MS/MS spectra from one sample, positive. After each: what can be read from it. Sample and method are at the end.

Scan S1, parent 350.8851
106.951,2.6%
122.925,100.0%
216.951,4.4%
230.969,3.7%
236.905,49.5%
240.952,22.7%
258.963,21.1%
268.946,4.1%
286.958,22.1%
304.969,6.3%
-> Reads as inorganic or metal-containing ion. Estimated probability 0.80. Eluted at 33 s.

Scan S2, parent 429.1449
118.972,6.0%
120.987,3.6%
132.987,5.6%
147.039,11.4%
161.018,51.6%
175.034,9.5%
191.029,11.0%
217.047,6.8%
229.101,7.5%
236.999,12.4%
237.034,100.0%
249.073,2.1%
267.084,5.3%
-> Candidate ion formulas, none certain: C15H30N2O8PS+ (88% of fragment height). If C15H30N2O8PS+: fragment formulas: 237.034 C8H14O4PS+, 229.101 C10H17N2O2S+, 217.047 C5H14O7P+. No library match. Eluted at 78 s.

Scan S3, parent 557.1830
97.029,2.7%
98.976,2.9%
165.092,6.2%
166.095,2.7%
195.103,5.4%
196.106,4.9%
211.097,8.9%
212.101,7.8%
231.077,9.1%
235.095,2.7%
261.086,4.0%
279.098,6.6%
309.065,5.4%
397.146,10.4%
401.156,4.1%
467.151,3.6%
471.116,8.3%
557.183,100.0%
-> Tentative composition C23H34NaO14+. Another ion of the same compound would help confirm this. Eluted at 189 s.

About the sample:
Source: Stachytarpheta cayennensis
Mass spectrometer: Q Exactive
Preparation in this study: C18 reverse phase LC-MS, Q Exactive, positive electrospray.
Sample metadata: material: plant; extract: methanol-water (4:1); method: C18 reverse phase, positive mode, Q Exactive; latitude and longitude as deposited: 21.62 N, 158.01 W
Title: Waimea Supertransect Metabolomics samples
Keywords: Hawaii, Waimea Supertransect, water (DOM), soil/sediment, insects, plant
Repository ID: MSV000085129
